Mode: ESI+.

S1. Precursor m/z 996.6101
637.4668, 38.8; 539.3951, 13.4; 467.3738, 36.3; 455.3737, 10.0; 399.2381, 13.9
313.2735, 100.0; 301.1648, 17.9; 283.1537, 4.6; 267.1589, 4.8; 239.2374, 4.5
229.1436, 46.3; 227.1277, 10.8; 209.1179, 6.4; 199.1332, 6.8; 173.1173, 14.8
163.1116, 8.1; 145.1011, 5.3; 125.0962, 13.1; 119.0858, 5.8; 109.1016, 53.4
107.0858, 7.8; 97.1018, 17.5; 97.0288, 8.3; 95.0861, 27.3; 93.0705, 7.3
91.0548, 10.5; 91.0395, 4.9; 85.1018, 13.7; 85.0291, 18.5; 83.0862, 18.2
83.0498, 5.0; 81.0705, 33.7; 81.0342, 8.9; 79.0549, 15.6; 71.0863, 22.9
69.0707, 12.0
Tentative composition C49H90NO19+. Energy setting: 27.5.
Assigned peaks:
  69.0707 = C5H9+
  71.0863 = C5H11+
  79.0549 = C6H7+
  81.0342 = C5H5O+
  81.0705 = C6H9+
  83.0498 = C5H7O+
  83.0862 = C6H11+
  85.0291 = C4H5O2+
  85.1018 = C6H13+
  91.0395 = C3H7O3+
  91.0548 = C7H7+
  93.0705 = C7H9+
  95.0861 = C7H11+
  97.0288 = C5H5O2+
  97.1018 = C7H13+
  107.0858 = C8H11+
  109.1016 = C8H13+
  119.0858 = C9H11+
  125.0962 = C8H13O+
  145.1011 = C11H13+
  163.1116 = C11H15O+
  173.1173 = C9H17O3+
  199.1332 = C11H19O3+
  209.1179 = C12H17O3+
  227.1277 = C12H19O4+
  229.1436 = C12H21O4+
  239.2374 = C16H31O+
  267.1589 = C15H23O4+
  283.1537 = C15H23O5+
  301.1648 = C15H25O6+
  313.2735 = C19H37O3+
  399.2381 = C21H35O7+
  455.3737 = C27H51O5+
  467.3738 = C28H51O5+
  637.4668 = C37H65O8+

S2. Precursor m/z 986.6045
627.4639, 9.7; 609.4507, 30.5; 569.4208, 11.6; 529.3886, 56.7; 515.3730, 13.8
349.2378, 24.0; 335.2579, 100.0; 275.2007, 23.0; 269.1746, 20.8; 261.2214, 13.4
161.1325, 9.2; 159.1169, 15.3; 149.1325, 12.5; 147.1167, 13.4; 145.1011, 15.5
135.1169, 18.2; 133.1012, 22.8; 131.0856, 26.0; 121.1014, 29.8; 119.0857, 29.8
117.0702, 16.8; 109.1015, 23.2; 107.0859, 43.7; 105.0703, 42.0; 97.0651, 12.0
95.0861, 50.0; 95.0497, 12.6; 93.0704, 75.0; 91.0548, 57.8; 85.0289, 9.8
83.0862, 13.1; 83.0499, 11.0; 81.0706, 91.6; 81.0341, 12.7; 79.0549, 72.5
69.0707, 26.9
Fragments with one fitting formula: 161.1325 C12H17+, 159.1169 C12H15+, 149.1325 C11H17+, 147.1167 C11H15+, 145.1011 C11H13+, 135.1169 C10H15+, 133.1012 C10H13+, 131.0856 C10H11+, 121.1014 C9H13+, 119.0857 C9H11+, 117.0702 C9H9+, 109.1015 C8H13+, 107.0859 C8H11+, 105.0703 C8H9+, 97.0651 C6H9O+, 95.0861 C7H11+, 95.0497 C6H7O+, 93.0704 C7H9+, 91.0548 C7H7+, 85.0289 C4H5O2+, 83.0862 C6H11+, 81.0341 C5H5O+. Commonly read as 91.0548 (benzyl or tropylium), though other structures fit. Energy setting: 27.5.

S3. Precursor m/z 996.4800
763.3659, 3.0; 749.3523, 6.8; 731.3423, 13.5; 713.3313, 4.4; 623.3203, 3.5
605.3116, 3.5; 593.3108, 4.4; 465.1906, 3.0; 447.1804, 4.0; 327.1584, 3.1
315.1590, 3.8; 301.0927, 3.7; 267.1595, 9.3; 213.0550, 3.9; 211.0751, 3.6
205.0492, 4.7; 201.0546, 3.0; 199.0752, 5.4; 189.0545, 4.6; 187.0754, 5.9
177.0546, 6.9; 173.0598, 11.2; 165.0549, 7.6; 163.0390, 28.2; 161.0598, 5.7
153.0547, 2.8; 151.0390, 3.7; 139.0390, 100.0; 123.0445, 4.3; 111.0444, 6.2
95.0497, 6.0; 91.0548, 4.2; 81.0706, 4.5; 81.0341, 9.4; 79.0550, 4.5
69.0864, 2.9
Fragments with one fitting formula: 139.0390 C7H7O3+, 111.0444 C6H7O2+, 95.0497 C6H7O+, 81.0341 C5H5O+. Energy setting: 27.5.

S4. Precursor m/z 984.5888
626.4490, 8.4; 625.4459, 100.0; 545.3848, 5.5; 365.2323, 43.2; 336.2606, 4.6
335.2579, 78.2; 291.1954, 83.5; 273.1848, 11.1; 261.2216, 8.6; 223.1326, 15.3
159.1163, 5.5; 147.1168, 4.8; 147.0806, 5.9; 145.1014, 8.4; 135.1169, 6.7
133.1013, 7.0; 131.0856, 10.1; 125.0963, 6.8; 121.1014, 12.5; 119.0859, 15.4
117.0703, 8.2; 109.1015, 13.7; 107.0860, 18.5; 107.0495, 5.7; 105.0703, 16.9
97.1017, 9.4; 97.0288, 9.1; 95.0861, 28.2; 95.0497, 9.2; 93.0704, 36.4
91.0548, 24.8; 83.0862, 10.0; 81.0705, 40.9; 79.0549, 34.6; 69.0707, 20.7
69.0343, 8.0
Fragments with one fitting formula: 145.1014 C11H13+, 135.1169 C10H15+, 133.1013 C10H13+, 131.0856 C10H11+, 125.0963 C8H13O+, 121.1014 C9H13+, 119.0859 C9H11+, 117.0703 C9H9+, 109.1015 C8H13+, 107.0860 C8H11+, 107.0495 C7H7O+, 105.0703 C8H9+, 97.1017 C7H13+, 97.0288 C5H5O2+, 95.0861 C7H11+, 95.0497 C6H7O+, 93.0704 C7H9+, 91.0548 C7H7+, 83.0862 C6H11+. Commonly read as 91.0548 (benzyl or tropylium), though other structures fit. Energy setting: 27.5.

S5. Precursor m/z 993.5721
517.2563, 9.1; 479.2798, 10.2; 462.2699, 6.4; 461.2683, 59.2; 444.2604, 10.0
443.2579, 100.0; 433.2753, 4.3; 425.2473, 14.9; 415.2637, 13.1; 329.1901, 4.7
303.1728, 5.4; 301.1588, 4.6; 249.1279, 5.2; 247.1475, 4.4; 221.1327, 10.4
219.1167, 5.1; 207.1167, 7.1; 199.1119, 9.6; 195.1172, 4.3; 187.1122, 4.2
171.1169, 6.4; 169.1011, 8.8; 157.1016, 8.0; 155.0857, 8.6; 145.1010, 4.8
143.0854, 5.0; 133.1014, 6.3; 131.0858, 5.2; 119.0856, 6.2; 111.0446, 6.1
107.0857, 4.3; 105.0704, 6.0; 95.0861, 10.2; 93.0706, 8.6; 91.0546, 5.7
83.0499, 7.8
Tentative composition C60H81O12+. Energy setting: 27.5.
Assigned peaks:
  83.0499 = C5H7O+
  91.0546 = C7H7+
  93.0706 = C7H9+
  95.0861 = C7H11+
  105.0704 = C8H9+
  107.0857 = C8H11+
  111.0446 = C6H7O2+
  119.0856 = C9H11+
  131.0858 = C10H11+
  133.1014 = C10H13+
  143.0854 = C11H11+
  145.1010 = C11H13+
  155.0857 = C12H11+
  157.1016 = C12H13+
  169.1011 = C13H13+
  171.1169 = C13H15+
  187.1122 = C13H15O+
  195.1172 = C15H15+
  199.1119 = C14H15O+
  207.1167 = C16H15+
  219.1167 = C17H15+
  221.1327 = C17H17+
  249.1279 = C18H17O+
  301.1588 = C22H21O+
  329.1901 = C24H25O+
  415.2637 = C29H35O2+
  425.2473 = C30H33O2+
  433.2753 = C29H37O3+
  443.2579 = C30H35O3+
  461.2683 = C30H37O4+
  479.2798 = C30H39O5+

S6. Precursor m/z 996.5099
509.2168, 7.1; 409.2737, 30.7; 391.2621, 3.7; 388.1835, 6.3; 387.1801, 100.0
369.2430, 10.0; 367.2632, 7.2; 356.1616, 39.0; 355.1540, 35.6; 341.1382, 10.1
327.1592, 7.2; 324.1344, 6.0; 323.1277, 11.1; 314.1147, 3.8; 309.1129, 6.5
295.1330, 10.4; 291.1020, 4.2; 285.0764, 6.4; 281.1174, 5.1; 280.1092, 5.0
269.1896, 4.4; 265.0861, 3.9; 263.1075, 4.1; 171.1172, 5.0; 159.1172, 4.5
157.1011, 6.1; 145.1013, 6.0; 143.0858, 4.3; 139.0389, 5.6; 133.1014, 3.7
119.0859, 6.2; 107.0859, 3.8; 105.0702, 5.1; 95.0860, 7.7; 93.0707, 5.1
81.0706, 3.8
Fragments with one fitting formula: 157.1011 C12H13+, 145.1013 C11H13+, 139.0389 C7H7O3+, 119.0859 C9H11+, 105.0702 C8H9+, 95.0860 C7H11+. Energy setting: 27.5.

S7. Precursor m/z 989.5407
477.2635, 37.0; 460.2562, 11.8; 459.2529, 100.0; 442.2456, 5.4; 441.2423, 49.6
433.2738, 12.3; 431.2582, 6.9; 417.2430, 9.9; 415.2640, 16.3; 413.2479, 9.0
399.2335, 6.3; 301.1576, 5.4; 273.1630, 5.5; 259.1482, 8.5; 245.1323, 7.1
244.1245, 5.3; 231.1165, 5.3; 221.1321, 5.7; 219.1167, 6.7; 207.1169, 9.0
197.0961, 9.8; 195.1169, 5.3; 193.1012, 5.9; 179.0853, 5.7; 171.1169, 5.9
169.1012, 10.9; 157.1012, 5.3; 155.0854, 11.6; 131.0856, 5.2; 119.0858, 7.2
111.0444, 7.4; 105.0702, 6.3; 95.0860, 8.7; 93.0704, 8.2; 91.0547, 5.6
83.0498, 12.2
Tentative composition C60H77O12+. Energy setting: 27.5.
Assigned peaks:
  83.0498 = C5H7O+
  91.0547 = C7H7+
  93.0704 = C7H9+
  95.0860 = C7H11+
  105.0702 = C8H9+
  111.0444 = C6H7O2+
  119.0858 = C9H11+
  131.0856 = C10H11+
  155.0854 = C12H11+
  157.1012 = C12H13+
  169.1012 = C13H13+
  171.1169 = C13H15+
  179.0853 = C14H11+
  193.1012 = C15H13+
  195.1169 = C15H15+
  197.0961 = C14H13O+
  207.1169 = C16H15+
  219.1167 = C17H15+
  221.1321 = C17H17+
  231.1165 = C18H15+
  245.1323 = C19H17+
  259.1482 = C20H19+
  399.2335 = C28H31O2+
  413.2479 = C29H33O2+
  415.2640 = C29H35O2+
  417.2430 = C28H33O3+
  431.2582 = C29H35O3+
  433.2738 = C29H37O3+
  441.2423 = C30H33O3+
  459.2529 = C30H35O4+
  477.2635 = C30H37O5+

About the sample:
Study organism: Schisandra chinensis
Acquired on: Q Exactive
Project: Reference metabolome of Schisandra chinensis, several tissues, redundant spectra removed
